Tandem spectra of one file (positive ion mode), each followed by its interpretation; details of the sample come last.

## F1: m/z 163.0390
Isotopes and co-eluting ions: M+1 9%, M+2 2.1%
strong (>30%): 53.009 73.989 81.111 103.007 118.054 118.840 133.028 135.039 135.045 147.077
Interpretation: Tentative composition C9H7O3+. This spectrum alone may not be enough to confirm it. Much of the strong signal is not assigned to this ion. RT = 1955 s Collision energy 15.

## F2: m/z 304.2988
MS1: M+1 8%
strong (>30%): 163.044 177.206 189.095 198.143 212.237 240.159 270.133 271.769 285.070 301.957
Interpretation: [M]+ of C21H38N; a weak lead is Benzododecinium, CCCCCCCCCCCC[N+](C)(C)Cc1ccccc1 or something close to it. Much of the strong signal is not assigned to this ion. RT = 1962 s Collision energy 15.

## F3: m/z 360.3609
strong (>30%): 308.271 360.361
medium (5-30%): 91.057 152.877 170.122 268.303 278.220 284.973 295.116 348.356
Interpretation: Ion formula C25H46N+; adduct and structure open. A better scan would help confirm this. Much of the strong signal is not assigned to this ion. RT = 1875 s Collision energy 15.

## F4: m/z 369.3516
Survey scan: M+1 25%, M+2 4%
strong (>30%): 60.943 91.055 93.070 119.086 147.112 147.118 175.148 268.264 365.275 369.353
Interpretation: Unassigned. RT = 1898 s Collision energy 15.

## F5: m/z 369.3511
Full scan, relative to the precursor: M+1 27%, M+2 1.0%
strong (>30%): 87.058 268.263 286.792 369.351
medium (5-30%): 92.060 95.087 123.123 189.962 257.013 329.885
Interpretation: Unknown. RT = 1857 s Collision energy 15.

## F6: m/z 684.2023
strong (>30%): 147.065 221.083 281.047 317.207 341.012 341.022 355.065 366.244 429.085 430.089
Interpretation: Reads as siloxane background ion. A better scan would help confirm this. (p = 0.93). RT = 1807 s Collision energy 15.

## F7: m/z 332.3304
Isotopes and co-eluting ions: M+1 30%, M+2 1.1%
strong (>30%): 91.056 [C7H7+] 240.269 [C16H34N+ (C7H8 lost)] 332.329 [C23H42N+ (precursor)]
medium (5-30%): 161.063 206.978 224.072 241.273 285.978 292.711 322.289
Interpretation: [M]+ of C23H42N; a weak lead is Benzyl-dimethyl-tetradecylammonium, CCCCCCCCCCCCCC[N+](C)(C)Cc1ccccc1 or something close to it. (p = 0.62). RT = 1769 s Collision energy 15.
Chance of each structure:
Benzyl-dimethyl-tetradecylammonium, CCCCCCCCCCCCCC[N+](C)(C)Cc1ccccc1 as [M]+ (0.62)
Piptamine(antibiotic), CCCCCCCCCCCCCCCN(C)Cc1ccccc1 as [M+H]+ (0.07)
N-benzylhexadecan-1-amine, CCCCCCCCCCCCCCCCNCc1ccccc1 as [M+H]+ (0.05)
none of these (0.26)

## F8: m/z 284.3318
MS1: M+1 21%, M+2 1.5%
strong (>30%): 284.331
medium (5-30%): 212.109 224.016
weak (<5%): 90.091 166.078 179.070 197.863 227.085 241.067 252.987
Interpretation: No confident match or formula. RT = 1811 s Collision energy 15.

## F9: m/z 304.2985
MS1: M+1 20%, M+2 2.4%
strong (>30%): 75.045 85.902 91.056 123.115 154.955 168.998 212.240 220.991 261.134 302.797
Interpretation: Tentative composition C21H38N+. A better scan would help confirm this. Much of the strong signal is not assigned to this ion. RT = 1930 s Collision energy 15.

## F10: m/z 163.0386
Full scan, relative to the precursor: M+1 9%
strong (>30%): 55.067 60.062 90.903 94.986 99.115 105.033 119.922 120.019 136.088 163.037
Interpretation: Tentative composition C9H7O3+. A better scan would help confirm this. Much of the strong signal is not assigned to this ion. RT = 1901 s Collision energy 15.

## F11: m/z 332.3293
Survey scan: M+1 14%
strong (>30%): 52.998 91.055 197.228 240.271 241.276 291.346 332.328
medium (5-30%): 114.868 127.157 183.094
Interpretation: Tentative composition C23H42N+. Much of the strong signal is not assigned to this ion. RT = 2015 s Collision energy 15.

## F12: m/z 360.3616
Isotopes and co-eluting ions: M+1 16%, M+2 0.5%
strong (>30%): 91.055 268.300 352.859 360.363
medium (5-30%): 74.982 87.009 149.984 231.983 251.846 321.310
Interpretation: [M]+ of C25H46N; a weak lead is Cetalkonium, CCCCCCCCCCCCCCCC[N+](C)(C)Cc1ccccc1 or something close to it. Much of the strong signal is not assigned to this ion. RT = 1812 s Collision energy 15.

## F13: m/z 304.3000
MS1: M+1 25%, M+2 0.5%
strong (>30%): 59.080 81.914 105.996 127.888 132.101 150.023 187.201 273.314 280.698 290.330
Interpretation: Tentative composition C21H38N+. A better scan would help confirm this. Much of the strong signal is not assigned to this ion. RT = 1818 s Collision energy 15.

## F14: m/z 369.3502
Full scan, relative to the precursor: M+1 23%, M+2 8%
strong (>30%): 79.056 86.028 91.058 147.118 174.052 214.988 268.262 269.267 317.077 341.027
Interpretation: Tentative composition C27H45+. This spectrum alone may not be enough to confirm it. Much of the strong signal is not assigned to this ion. RT = 1783 s Collision energy 15.

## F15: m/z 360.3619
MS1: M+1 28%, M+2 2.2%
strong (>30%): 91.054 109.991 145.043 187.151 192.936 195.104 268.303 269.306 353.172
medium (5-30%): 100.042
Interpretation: Tentative composition C25H46N+. This spectrum alone may not be enough to confirm it. Much of the strong signal is not assigned to this ion. RT = 1762 s Collision energy 15.

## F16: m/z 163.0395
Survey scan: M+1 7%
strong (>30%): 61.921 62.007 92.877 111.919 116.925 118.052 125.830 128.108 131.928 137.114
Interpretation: Ion formula C9H7O3+; adduct and structure open. A better scan would help confirm this. Much of the strong signal is not assigned to this ion. RT = 1870 s Collision energy 15.

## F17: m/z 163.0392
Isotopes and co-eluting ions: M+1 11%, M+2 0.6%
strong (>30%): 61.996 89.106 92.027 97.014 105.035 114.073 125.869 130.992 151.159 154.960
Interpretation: Tentative composition C9H7O3+. A better scan would help confirm this. Much of the strong signal is not assigned to this ion. RT = 1840 s Collision energy 15.

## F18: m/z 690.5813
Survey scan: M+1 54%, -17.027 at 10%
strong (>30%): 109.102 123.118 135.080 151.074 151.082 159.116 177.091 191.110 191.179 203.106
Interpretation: Fragments with one fitting formula: 109.102 C8H13+. RT = 1866 s Collision energy 15.

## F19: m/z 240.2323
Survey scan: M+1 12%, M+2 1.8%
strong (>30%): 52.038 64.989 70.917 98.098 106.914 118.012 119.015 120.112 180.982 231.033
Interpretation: Unknown. RT = 1837 s Collision energy 15.

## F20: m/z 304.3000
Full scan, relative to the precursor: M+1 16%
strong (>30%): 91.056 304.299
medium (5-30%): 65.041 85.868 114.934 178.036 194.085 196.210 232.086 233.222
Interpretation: Ion formula C21H38N+; adduct and structure open. A better scan would help confirm this. Much of the strong signal is not assigned to this ion. RT = 1782 s Collision energy 15.

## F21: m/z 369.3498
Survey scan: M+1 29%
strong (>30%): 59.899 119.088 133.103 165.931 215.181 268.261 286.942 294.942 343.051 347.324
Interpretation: Tentative composition C27H45+. This spectrum alone may not be enough to confirm it. Much of the strong signal is not assigned to this ion. RT = 1929 s Collision energy 15.

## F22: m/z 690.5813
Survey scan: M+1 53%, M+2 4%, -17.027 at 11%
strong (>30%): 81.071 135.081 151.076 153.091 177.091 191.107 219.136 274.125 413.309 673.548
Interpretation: Neutral losses: NH3 to 673.548. Fragments with one fitting formula: 81.071 C6H9+. RT = 1835 s Collision energy 15.

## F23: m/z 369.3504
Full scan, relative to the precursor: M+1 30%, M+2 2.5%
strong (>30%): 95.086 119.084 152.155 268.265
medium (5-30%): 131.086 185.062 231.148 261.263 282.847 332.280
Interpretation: Tentative formulas, best first: C22H45N2O2+ (41% of fragment height). RT = 1949 s Collision energy 15.

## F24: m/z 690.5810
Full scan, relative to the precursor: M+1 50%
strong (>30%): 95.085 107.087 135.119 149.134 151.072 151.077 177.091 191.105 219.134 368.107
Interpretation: Fragments with one fitting formula: 149.134 C11H17+, 107.087 C8H11+. RT = 1763 s Collision energy 15.

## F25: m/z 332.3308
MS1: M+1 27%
strong (>30%): 91.056 [C7H7+] 240.268 [C16H34N+ (C7H8 lost)] 332.330 [C23H42N+ (precursor)]
medium (5-30%): 72.079 [C4H10N+] 79.965 141.016 175.213 210.148 233.987 329.716
Interpretation: [M]+ of C23H42N; a weak lead is Benzyl-dimethyl-tetradecylammonium, CCCCCCCCCCCCCC[N+](C)(C)Cc1ccccc1 or something close to it. (p = 0.56). RT = 1943 s Collision energy 15.
Chance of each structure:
Benzyl-dimethyl-tetradecylammonium, CCCCCCCCCCCCCC[N+](C)(C)Cc1ccccc1 as [M]+ (0.56)
N-benzylhexadecan-1-amine, CCCCCCCCCCCCCCCCNCc1ccccc1 as [M+H]+ (0.11)
Piptamine(antibiotic), CCCCCCCCCCCCCCCN(C)Cc1ccccc1 as [M+H]+ (0.04)
none of these (0.29)

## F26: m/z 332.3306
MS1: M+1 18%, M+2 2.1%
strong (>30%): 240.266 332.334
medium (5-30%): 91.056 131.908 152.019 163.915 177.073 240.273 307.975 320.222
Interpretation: [M]+ of C23H42N; a weak lead is Benzyl-dimethyl-tetradecylammonium, CCCCCCCCCCCCCC[N+](C)(C)Cc1ccccc1 or something close to it. RT = 1871 s Collision energy 15.

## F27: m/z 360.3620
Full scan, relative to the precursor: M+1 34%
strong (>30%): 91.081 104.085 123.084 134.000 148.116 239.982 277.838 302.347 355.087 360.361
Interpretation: Tentative composition C25H46N+. A better scan would help confirm this. Much of the strong signal is not assigned to this ion. RT = 1920 s Collision energy 15.

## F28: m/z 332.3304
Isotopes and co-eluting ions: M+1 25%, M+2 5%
strong (>30%): 91.054 [C7H7+] 240.268 [C16H34N+ (C7H8 lost)] 332.330 [C23H42N+ (precursor)]
medium (5-30%): 65.042 144.091 151.829 173.096 210.894 241.275 329.916
Interpretation: [M]+ of C23H42N; a weak lead is Benzyl-dimethyl-tetradecylammonium, CCCCCCCCCCCCCC[N+](C)(C)Cc1ccccc1 or something close to it. (p = 0.56). RT = 1811 s Collision energy 15.
Chance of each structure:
Benzyl-dimethyl-tetradecylammonium, CCCCCCCCCCCCCC[N+](C)(C)Cc1ccccc1 as [M]+ (0.56)
N-benzylhexadecan-1-amine, CCCCCCCCCCCCCCCCNCc1ccccc1 as [M+H]+ (0.06)
Piptamine(antibiotic), CCCCCCCCCCCCCCCN(C)Cc1ccccc1 as [M+H]+ (0.06)
none of these (0.32)

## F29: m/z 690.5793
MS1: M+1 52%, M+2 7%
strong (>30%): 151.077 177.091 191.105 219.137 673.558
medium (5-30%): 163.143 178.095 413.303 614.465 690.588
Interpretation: Not annotated. RT = 1948 s Collision energy 15.

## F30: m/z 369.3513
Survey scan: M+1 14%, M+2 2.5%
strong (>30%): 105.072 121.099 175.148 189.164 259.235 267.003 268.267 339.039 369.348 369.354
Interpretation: Unassigned. RT = 1825 s Collision energy 15.

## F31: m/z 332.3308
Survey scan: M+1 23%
strong (>30%): 91.056 240.268 [C16H34N+ (C7H8 lost)] 332.333 [C23H42N+ (precursor)]
medium (5-30%): 129.049 211.196 241.272 250.806 298.679 327.703
weak (<5%): 180.157
Interpretation: [M]+ of C23H42N; a weak lead is Benzyl-dimethyl-tetradecylammonium, CCCCCCCCCCCCCC[N+](C)(C)Cc1ccccc1 or something close to it. (p = 0.62). RT = 1903 s Collision energy 15.
Chance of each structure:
Benzyl-dimethyl-tetradecylammonium, CCCCCCCCCCCCCC[N+](C)(C)Cc1ccccc1 as [M]+ (0.62)
N-benzylhexadecan-1-amine, CCCCCCCCCCCCCCCCNCc1ccccc1 as [M+H]+ (0.06)
Piptamine(antibiotic), CCCCCCCCCCCCCCCN(C)Cc1ccccc1 as [M+H]+ (0.04)
none of these (0.28)

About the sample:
Mass spectrometer: Waters SYNAPT G2-S
